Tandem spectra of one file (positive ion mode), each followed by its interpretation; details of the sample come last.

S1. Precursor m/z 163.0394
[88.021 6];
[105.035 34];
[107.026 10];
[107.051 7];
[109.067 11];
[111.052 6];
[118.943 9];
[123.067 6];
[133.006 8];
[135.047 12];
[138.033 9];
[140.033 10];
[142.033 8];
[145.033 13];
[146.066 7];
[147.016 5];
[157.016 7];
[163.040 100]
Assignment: Likely formula C9H6O3 ([M+H]+, ion C9H7O3+). Eluted at 51 s.

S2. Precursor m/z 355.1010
[112.043 3];
[117.037 7];
[123.067 3];
[127.039 3];
[135.048 16];
[145.029 8] C9H5O2+;
[163.039 100] C9H7O3+;
[164.017 3];
[164.042 13];
[187.035 3];
[192.066 2];
[200.090 2];
[215.100 3];
[236.112 2];
[319.190 3];
[320.116 2];
[327.060 2];
[336.095 2]
Assignment: Ion formula probably C14H20NaO9+. This spectrum alone may not be enough to confirm it. Confidence 0.64. Eluted at 56 s.

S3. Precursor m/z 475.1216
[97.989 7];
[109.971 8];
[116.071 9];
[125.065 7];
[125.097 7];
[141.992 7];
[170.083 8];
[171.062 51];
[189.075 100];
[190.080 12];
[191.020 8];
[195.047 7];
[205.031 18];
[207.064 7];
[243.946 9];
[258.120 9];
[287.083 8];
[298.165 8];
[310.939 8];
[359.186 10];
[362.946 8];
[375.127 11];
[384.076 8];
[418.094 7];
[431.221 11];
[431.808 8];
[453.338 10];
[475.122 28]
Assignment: Small ions: 170.083 C8H12NO3+, 116.071 C5H10NO2+. Eluted at 159 s.

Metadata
Source: Homo sapiens
Mass spectrometer: impact
This injection: clinical group: healthy; extract: ethanol-water (9:1); method: C18 reverse phase, ESI positive, Maxis Impact HD; material: feces; time: day 24
Study: Malawi Legume Study
